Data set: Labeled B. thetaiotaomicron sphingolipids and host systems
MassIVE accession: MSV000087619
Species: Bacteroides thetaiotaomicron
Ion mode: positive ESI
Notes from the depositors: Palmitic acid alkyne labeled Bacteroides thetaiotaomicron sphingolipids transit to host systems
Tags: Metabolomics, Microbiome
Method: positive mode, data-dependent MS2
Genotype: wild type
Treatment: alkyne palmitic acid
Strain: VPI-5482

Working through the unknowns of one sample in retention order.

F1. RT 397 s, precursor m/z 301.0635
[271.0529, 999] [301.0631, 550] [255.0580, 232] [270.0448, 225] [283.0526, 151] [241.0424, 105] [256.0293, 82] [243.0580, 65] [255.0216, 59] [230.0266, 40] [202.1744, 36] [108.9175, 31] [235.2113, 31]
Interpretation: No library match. Ranked ion formulas (unconfirmed): C15H13N2O3S+ 0.84. The first would be C15H12N2O3S as [M+H]+. Under C15H13N2O3S+: peaks explained: 283.0526 C15H11N2O2S+, 271.0529 C14H11N2O2S+, 255.0580 C14H11N2OS+, 255.0216 C13H7N2O2S+, 243.0580 C13H11N2OS+, 241.0424 C13H9N2OS+, 230.0266 C12H8NO2S+. Mass differences fit H2O to 283.0526, CH2O to 271.0529, CH2O2 to 255.0580, C2H4O2 to 241.0424.

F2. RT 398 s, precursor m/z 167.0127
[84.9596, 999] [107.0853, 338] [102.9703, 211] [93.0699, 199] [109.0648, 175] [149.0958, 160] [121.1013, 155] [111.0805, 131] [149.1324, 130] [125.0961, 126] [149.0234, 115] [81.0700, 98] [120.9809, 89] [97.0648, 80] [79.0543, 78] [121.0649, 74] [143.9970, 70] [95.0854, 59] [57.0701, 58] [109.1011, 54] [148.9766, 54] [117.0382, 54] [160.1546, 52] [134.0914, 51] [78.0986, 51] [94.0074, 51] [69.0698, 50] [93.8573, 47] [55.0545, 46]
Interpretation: Probably not a sample metabolite as such: calcium adduct ion, CaC5H7N2O2+. Confidence 0.52.

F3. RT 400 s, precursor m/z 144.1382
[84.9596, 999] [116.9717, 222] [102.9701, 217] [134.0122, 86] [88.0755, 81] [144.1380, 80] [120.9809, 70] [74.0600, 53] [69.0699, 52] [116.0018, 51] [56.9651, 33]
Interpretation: Ion formula probably C8H18NO+. Much of the strong signal is not assigned to this ion.

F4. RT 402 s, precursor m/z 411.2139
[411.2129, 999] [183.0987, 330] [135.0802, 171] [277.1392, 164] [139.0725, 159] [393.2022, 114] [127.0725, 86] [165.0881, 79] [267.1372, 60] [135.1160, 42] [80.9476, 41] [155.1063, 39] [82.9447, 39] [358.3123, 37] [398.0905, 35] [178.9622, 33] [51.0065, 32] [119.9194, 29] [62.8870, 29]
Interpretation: C21H27N6O3+; most likely C21H26N6O3 as [M+H]+. No structure assigned. Likely class: Benzene and substituted derivatives. Confidence 0.89.
Candidates for C21H26N6O3 [M+H]+, with the chance of each: CC(C)(c1ccc(O)cc1)c1ccc(OCC(O)CNc2nc(N)nc(N)n2)cc1 (in silico), p=21%; other, p=79%
Assigned peaks: 411.2129 = C21H27N6O3+ precursor; 393.2022 = C21H25N6O2+ (H2O lost); 183.0987 = C6H11N6O+; 165.0881 = C6H9N6+; 155.1063 = C9H15O2+; 135.1160 = C10H15+; 135.0802 = C9H11O+

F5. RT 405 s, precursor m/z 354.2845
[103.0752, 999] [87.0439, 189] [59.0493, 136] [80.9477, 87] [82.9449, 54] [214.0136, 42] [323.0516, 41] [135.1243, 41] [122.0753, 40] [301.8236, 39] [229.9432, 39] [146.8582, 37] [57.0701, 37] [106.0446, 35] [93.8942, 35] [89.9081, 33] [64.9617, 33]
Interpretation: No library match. No formula scored well. Fragments with one fitting formula: 103.0752 C5H11O2+, 87.0439 C4H7O2+, 59.0493 C3H7O+.

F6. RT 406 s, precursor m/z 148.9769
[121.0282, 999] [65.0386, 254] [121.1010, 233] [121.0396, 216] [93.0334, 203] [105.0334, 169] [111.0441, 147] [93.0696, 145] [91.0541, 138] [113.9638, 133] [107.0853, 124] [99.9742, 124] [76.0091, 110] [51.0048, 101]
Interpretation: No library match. No formula scored well.

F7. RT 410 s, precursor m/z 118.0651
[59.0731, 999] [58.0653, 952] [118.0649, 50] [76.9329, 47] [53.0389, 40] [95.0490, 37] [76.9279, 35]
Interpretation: Composition C8H8N+; not identified further.

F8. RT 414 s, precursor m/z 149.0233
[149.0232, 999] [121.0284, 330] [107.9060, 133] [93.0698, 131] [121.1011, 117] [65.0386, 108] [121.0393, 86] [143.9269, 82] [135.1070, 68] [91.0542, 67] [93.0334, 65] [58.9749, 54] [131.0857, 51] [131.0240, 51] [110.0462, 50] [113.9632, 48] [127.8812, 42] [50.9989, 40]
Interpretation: Composition C8H5O3+; not identified further.
